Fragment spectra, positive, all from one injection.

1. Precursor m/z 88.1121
over 40%: 46.066 [C2H8N+ loss of C3H6] 43.055 [C3H7+ loss of C2H7N]. 10 to 40%: 41.039 [C3H5+ loss of C2H9N] 88.112 [C5H14N+ (precursor)] 44.051 55.935 60.081 [C3H10N+ loss of C2H4]. up to 10%: 72.936.
Identity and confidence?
Likely formula C5H13N ([M+H]+, ion C5H14N+). Estimated probability 0.89.
Ranked candidates for C5H13N [M+H]+: N-ethylpropan-1-amine, CCCNCC: 16%; N,N-dimethylpropan-1-amine, CCCN(C)C: 8%; N-ethylpropan-2-amine, CCNC(C)C: 4%; methanidyl-methyl-propan-2-ylazanium, [CH2-][NH+](C)C(C)C: 3%; none of these: 69%

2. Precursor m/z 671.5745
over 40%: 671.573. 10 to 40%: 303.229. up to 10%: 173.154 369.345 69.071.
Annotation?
Small ions: 173.154 C10H21O2+. Formula candidates: C45H76NaO2+, score 0.30. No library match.

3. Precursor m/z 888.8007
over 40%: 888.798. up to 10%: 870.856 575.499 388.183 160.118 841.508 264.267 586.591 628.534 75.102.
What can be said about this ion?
Best ion formula, uncertain: C56H106NO6+.

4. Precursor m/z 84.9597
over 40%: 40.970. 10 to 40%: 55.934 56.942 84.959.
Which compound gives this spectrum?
Reads as inorganic or metal-containing ion. Estimated probability 0.80.

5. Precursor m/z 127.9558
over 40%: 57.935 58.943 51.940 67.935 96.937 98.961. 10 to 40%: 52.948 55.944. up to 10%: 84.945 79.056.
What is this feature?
Reads as inorganic or metal-containing ion. Estimated probability 0.80.

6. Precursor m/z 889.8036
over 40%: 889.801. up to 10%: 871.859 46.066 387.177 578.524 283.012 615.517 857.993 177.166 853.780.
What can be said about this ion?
Best ion formula, uncertain: C56H106NO6+. What was isolated is the M+1 isotope of that ion.

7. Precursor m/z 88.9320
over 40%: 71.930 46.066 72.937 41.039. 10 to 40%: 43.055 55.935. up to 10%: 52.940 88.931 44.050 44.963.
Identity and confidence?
Reads as iron adduct ion (FeHO2+). Estimated probability 0.97.

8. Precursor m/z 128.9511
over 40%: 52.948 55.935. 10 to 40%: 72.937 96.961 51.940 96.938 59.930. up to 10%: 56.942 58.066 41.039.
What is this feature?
Reads as inorganic or metal-containing ion. Estimated probability 0.80.

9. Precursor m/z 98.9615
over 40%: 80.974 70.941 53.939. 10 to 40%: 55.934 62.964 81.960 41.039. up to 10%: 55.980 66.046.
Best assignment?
Reads as inorganic or metal-containing ion. Estimated probability 0.80.

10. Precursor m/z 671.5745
over 40%: 671.573 [C45H76NaO2+ (precursor)]. 10 to 40%: 303.229 [C18H32NaO2+]. up to 10%: 304.234 147.117 [C11H15+] 95.085 [C7H11+].
Identity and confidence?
Tentatively the lipid CE 18:2 (C45H76O2, [M+Na]+). Estimated probability 0.55.

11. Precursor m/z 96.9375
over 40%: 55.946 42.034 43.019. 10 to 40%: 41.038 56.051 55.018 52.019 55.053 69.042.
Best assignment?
No confident formula. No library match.

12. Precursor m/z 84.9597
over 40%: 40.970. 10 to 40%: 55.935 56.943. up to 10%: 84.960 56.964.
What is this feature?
Reads as inorganic or metal-containing ion. Estimated probability 0.80.

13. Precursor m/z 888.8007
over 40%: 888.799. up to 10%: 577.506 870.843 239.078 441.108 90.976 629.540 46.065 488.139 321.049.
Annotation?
Best ion formula, uncertain: C56H106NO6+.

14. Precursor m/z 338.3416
over 40%: 69.070 [C5H9+] 83.085 [C6H11+] 97.101 [C7H13+] 338.343 [C22H44NO+ (precursor)]. 10 to 40%: 135.117 [C10H15+] 149.132 [C11H17+] 71.086 [C5H11+] 95.084 85.063 57.070 [C4H9+].
What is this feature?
Tentatively the lipid FA 22:1 amide (C22H43NO, [M+H]+). Estimated probability 0.55.

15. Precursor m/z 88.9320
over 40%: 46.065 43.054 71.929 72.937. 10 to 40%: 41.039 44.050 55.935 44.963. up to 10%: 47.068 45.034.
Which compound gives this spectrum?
Reads as iron adduct ion (FeHO2+). Estimated probability 0.97.

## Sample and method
Organism or sample type: Homo sapiens
MS platform: 6545 Q-TOF LC/MS
Study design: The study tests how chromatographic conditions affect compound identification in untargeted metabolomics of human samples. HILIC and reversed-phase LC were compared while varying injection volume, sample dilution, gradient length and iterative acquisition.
Sample: dose: 30 uL injection
Dataset: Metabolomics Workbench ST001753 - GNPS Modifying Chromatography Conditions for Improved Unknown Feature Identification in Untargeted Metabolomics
